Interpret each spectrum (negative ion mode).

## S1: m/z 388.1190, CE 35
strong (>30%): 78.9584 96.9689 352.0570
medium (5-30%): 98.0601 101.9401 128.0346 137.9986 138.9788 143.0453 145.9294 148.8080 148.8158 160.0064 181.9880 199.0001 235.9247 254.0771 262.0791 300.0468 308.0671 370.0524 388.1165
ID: No confident match or formula. The spectrum may be mixed. Eluted at 5.2 min.

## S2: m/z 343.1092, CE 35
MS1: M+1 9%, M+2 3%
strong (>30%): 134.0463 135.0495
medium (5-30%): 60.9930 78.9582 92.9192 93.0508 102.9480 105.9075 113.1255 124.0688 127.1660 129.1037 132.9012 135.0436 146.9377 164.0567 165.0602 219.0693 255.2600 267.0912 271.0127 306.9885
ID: Best ion formula, uncertain: C12H16N5O7-. What was isolated is the M+1 isotope of that ion. Eluted at 5.0 min.

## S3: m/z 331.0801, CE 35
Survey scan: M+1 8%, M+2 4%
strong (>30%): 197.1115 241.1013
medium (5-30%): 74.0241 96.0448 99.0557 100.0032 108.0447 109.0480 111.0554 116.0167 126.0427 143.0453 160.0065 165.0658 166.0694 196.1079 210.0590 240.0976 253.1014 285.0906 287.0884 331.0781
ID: Composition C12H16N3O6S-; not identified further. What was isolated is the M+1 isotope of that ion. Eluted at 5.3 min.

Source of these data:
Sample origin: Homo sapiens
Acquired on: Thermo Fusion Tribrid Orbitrap
Preparation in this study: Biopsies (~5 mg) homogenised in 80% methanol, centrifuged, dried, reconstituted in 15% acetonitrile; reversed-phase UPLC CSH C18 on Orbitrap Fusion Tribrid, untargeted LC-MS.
Treatment: none (non-IBD control)
Material: colon biopsy
Clinical group: non-IBD control
Sample metadata: factor: Control; chromatography: Reversed phase; ACQUITY UPLC CSH C18 (100 x 1 mm, 1.7 um)
Study: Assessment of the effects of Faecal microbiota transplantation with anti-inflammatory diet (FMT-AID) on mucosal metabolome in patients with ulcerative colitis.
